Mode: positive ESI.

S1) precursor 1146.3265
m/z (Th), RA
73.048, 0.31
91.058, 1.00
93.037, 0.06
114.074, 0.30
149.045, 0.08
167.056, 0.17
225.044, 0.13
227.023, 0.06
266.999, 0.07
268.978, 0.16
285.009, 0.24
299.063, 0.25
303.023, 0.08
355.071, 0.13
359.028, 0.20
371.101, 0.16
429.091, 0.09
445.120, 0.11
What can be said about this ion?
Likely siloxane background ion. (p = 0.95). Retention time: 916 s.

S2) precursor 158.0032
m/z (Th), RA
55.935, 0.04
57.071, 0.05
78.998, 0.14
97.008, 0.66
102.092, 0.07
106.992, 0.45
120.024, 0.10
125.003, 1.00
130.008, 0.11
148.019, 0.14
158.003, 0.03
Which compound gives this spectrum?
Precursor loses CO to 130.008. Retention time: 449 s.

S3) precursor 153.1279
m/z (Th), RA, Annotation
55.055, 0.50, C4H7+ (C6H10O lost)
55.935, 0.30, 
67.055, 0.31, C5H7+ (C5H10O lost)
68.944, 0.15, 
69.071, 0.26, C5H9+ (C5H8O lost)
70.943, 0.27, 
79.055, 0.49, C6H7+ (C4H10O lost)
81.071, 0.14, C6H9+ (C4H8O lost)
83.050, 1.00, C5H7O+ (C5H10 lost)
93.070, 0.31, C7H9+ (C3H8O lost)
97.008, 0.60, 
97.066, 0.21, C6H9O+ (C4H8 lost)
107.086, 0.18, C8H11+ (C2H6O lost)
111.969, 0.17, 
125.003, 0.27, 
125.962, 0.14, 
135.945, 0.24, 
153.128, 0.14, C10H17O+ (precursor)
Identity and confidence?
C10H17O+; most likely C10H16O as [M+H]+. No structure assigned. (p = 0.71). Retention time: 3 s.
Possible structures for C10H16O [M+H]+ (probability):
2,4-Decadienal, CCCCCC=CC=CC=O, p=0.41
dec-1-en-4-yn-3-ol, C=CC(O)C#CCCCCC, p=0.08
other, p=0.51

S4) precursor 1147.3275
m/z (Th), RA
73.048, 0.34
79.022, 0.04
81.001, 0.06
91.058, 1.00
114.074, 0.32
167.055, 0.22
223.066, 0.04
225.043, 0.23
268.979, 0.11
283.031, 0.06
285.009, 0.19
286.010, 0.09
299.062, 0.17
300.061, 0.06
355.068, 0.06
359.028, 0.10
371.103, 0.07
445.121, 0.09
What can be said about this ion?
Likely siloxane background ion. This scan alone may not settle the call. (p = 0.93). Retention time: 910 s.

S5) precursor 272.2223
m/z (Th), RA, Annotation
55.055, 0.15, C4H7+
57.071, 0.47, C4H9+
58.066, 0.09, C3H8N+
67.055, 0.16, C5H7+
69.071, 0.21, C5H9+
71.087, 0.17, C5H11+
73.029, 1.00, C3H5O2+
81.071, 0.15, C6H9+
83.086, 0.15, C6H11+
93.071, 0.11, C7H9+
95.086, 0.15, C7H11+
109.102, 0.08, C8H13+
135.117, 0.09, C10H15+
138.129, 0.14, C9H16N+
191.180, 0.10, C14H23+ (CH7NO3 lost)
226.253, 0.32, 
240.726, 0.07, 
254.212, 0.90, C15H28NO2+ (H2O lost)
Which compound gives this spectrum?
The ion is C15H30NO3+. This scan alone may not settle the call. (p = 0.98). Retention time: 463 s.
Possible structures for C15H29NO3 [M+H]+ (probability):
15-amino-15-oxopentadecanoic acid, NC(=O)CCCCCCCCCCCCCC(=O)O (in silico), p=0.10
N-Dodecanoyl-N-methylglycine, CCCCCCCCCCCC(=O)N(C)CC(=O)O, p=0.05
other, p=0.85

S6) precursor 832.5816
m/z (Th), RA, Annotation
55.055, 0.09, C4H7+
56.050, 0.07, C3H6N+
57.071, 0.14, C4H9+
60.082, 0.11, C3H10N+
67.055, 0.19, C5H7+
69.071, 0.06, C5H9+
71.074, 0.22, 
71.086, 0.07, C5H11+
79.055, 0.10, C6H7+
81.071, 0.14, C6H9+
86.097, 1.00, C5H12N+
91.055, 0.10, C7H7+
93.071, 0.08, C7H9+
95.086, 0.12, C7H11+
125.000, 0.21, 
146.982, 0.53, C2H5NaO4P+
184.073, 0.54, C9H12O4+•
832.581, 0.25, C46H84NNaO8P+ (precursor)
Identity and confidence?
A weak lead: PC 38:4, C46H84NO8P, [M+Na]+. (p = 0.69). Retention time: 875 s.

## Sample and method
Sample origin: Mus musculus
Instrument: Q Exactive
Preparation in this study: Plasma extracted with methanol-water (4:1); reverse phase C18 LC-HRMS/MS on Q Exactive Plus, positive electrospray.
Run details: strain: C57Bl/6j; material: blood plasma; treatment: prebiotic; health: healthy; method: C18 positive, Q Exactive Plus; extract: methanol-water (4:1)
Data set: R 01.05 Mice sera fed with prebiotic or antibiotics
Tags: C57Bl/6, Mice, plasma
